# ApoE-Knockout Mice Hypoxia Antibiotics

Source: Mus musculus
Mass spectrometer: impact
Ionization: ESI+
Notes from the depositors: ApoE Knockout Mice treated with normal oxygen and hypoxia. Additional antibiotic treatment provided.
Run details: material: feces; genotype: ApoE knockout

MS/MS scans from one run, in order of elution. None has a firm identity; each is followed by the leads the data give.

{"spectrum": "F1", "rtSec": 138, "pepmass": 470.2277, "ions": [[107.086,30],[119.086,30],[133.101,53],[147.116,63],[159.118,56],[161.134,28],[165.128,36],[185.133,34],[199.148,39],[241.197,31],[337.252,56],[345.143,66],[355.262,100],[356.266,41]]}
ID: Low-mass fragments fit 161.134 C12H17+, 159.118 C12H15+, 133.101 C10H13+, 119.086 C9H11+, 107.086 C8H11+.

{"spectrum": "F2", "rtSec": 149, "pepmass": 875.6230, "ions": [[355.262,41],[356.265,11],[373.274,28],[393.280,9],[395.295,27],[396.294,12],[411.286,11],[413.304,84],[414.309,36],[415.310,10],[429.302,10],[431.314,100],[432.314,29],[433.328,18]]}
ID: No annotation.

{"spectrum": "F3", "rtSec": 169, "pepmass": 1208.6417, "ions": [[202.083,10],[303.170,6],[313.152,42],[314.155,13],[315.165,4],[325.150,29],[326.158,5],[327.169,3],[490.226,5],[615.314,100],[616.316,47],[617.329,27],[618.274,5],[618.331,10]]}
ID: Ion formula C66H88N8NaO12+; adduct and structure open. The selected precursor is its M+1 isotope peak.
